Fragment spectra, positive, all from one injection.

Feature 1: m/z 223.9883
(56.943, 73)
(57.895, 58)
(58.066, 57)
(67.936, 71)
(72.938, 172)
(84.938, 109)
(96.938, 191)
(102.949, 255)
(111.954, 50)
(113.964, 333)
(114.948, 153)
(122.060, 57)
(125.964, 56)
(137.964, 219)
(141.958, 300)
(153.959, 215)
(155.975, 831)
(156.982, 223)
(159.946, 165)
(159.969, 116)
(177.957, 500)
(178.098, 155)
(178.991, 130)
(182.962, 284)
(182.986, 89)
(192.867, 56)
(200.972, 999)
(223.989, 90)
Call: Reads as inorganic or metal-containing ion. Elutes at 5.9 min.

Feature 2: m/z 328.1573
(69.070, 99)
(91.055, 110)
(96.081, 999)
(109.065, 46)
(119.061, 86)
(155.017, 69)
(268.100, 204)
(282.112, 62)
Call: Low-mass fragments fit 119.061 C7H7N2+, 96.081 C6H10N+, 91.055 C7H7+, 69.070 C5H9+. Elutes at 5.9 min.

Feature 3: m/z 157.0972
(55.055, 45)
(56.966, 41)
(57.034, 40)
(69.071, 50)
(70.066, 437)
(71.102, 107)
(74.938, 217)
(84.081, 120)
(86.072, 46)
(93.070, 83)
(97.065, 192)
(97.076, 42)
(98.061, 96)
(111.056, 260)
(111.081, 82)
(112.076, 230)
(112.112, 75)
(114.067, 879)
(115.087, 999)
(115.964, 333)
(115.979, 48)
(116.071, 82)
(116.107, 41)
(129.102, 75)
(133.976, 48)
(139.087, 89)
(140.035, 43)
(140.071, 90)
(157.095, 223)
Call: C7H13N2O2+; most likely C7H12N2O2 as [M+H]+. No structure assigned. Elutes at 5.9 min.
Fragment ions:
  55.055 = C4H7+
  57.034 = C3H5O+
  69.071 = C5H9+ (loss of C2H4N2O2)
  70.066 = C4H8N+ (loss of C3H5NO2)
  84.081 = C5H10N+ (loss of C2H3NO2)
  97.065 = C6H9O+ (loss of CH4N2O)
  97.076 = C5H9N2+ (loss of C2H4O2)
  98.061 = C5H8NO+ (loss of C2H5NO)
  111.056 = C5H7N2O+ (loss of C2H6O)
  112.076 = C6H10NO+ (loss of CH3NO)
  115.087 = C5H11N2O+ (loss of C2H2O)
  116.071 = C5H10NO2+ (loss of C2H3N)
  129.102 = C6H13N2O+ (loss of CO)
  139.087 = C7H11N2O+ (loss of H2O)
  140.071 = C7H10NO2+ (loss of NH3)

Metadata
Mass spectrometer: Q Exactive Plus
Run details: run type: standard; material: carnitine standard; method: positive mode, Q Exactive Plus
Project: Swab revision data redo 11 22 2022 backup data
